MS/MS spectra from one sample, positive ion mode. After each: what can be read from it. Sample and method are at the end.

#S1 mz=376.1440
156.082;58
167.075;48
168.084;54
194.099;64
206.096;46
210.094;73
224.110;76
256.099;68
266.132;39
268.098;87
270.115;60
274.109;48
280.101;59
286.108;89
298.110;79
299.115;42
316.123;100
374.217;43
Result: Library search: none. No formula scored well. Precursor loses C2H4O2 to 316.123. RT = 5.2 min

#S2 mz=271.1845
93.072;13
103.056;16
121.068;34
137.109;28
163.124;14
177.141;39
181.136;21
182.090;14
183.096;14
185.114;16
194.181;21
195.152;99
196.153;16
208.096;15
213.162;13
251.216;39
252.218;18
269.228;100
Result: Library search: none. No formula scored well. RT = 4.8 min

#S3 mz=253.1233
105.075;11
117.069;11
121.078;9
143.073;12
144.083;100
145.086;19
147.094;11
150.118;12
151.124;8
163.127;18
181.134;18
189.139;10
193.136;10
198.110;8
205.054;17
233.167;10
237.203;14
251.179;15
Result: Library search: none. No formula scored well. Fragments with one fitting formula: 151.124 C9H15N2+, 117.069 C9H9+. RT = 4.4 min

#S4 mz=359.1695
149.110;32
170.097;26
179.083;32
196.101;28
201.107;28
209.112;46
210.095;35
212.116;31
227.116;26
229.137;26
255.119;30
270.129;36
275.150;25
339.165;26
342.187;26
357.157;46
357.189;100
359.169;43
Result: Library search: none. No formula scored well. Fragments with one fitting formula: 170.097 C12H12N+. RT = 4.7 min

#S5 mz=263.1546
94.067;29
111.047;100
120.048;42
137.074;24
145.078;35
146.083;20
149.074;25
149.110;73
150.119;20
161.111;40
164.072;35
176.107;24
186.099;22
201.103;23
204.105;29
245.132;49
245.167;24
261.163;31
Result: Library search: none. No formula scored well. RT = 4.4 min

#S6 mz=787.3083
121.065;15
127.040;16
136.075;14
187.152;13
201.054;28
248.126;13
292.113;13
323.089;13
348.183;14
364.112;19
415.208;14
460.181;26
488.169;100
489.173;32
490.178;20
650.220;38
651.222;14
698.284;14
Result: Tentative composition C42H47N2O13+. RT = 5.7 min.
Annotated peaks: 698.284: C36H44NO13+ (C6H3N lost); 650.220: C34H36NO12+; 488.169: C28H26NO7+; 460.181: C20H30NO11+; 348.183: C22H24N2O2+•; 292.113: C22H14N+; 248.126: C14H18NO3+; 201.054: C12H9O3+; 136.075: C8H10NO+; 121.065: C8H9O+

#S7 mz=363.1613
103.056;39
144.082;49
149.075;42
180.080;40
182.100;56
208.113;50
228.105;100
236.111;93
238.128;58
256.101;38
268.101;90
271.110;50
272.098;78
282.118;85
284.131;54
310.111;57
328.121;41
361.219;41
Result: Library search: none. No formula scored well. Precursor loses C3H9NO2 to 272.098. Fragments with one fitting formula: 144.082 C10H10N+. RT = 4.9 min

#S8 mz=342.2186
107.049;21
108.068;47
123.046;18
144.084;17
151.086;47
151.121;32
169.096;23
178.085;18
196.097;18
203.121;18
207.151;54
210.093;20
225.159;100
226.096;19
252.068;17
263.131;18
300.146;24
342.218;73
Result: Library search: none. Candidate ion formulas, none certain: C20H28N3O2+ 0.18. RT = 5.4 min

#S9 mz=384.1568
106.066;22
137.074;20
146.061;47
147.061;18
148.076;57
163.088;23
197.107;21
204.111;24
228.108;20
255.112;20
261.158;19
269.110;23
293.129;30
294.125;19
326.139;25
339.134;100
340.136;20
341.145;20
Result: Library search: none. No formula scored well. Precursor loses CH3NO to 339.134. Fragments with one fitting formula: 106.066 C7H8N+. RT = 5.5 min

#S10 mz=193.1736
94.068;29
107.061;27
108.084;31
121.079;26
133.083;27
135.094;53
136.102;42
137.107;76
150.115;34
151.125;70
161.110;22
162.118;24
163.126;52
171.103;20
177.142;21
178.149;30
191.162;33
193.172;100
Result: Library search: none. No formula scored well. RT = 4.6 min

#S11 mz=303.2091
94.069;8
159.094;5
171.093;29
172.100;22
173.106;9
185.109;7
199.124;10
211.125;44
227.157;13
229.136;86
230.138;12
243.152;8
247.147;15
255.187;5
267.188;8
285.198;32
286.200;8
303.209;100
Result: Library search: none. Candidate ion formulas, none certain: C16H32O3P+ 0.71. If right, neutral C16H31O3P, [M+H]+. Precursor loses H2O to 285.198, C4H8 to 247.147. RT = 5.2 min

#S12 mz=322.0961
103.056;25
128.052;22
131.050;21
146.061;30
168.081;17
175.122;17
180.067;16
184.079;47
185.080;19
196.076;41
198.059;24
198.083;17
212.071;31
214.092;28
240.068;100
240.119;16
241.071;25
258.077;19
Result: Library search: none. Candidate ion formulas, none certain: C12H20NO7S+ 0.18. RT = 5.2 min

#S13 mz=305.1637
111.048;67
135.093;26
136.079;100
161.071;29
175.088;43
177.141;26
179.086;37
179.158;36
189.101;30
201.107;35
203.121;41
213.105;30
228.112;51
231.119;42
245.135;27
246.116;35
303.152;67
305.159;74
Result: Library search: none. No formula scored well. RT = 4.6 min

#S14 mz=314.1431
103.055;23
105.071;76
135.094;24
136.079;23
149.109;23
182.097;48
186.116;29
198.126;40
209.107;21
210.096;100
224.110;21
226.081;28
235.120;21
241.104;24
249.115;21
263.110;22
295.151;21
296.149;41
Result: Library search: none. No formula scored well. Fragments with one fitting formula: 103.055 C8H7+. RT = 5.0 min

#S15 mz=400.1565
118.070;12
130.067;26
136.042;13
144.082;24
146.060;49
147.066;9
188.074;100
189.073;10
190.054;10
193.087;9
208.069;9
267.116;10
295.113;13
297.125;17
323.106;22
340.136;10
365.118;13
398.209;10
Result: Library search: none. No formula scored well. Precursor loses H2O + NH3 to 365.118, C2H4O2 to 340.136. RT = 5.1 min

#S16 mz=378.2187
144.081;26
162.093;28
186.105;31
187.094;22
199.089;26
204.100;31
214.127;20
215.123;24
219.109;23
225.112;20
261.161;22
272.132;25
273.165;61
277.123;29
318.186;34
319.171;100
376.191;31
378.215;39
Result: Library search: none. No formula scored well. Fragments with one fitting formula: 144.081 C10H10N+. RT = 5.1 min

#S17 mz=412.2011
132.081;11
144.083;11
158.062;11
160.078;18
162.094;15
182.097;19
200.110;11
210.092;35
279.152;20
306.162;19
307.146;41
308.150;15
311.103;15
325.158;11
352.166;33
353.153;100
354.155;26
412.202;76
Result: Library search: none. No formula scored well. Fragments with one fitting formula: 132.081 C9H10N+. RT = 5.2 min

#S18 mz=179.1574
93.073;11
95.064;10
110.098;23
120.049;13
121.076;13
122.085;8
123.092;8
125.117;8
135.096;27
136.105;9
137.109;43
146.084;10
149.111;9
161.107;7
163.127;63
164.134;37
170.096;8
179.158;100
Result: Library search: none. No formula scored well. Precursor loses C3H6 to 137.109. RT = 4.6 min

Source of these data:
Organism or sample type: Solanum tuberosum
Acquired on: maXis Impact
This injection: flesh color: White; material: potato tuber; method: C18 reversed-phase, positive polarity, maXis Impact; strain: Russet Burbank; treatment: Chips
Dataset: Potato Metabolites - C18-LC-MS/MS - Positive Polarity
Keywords: Potato metabolites
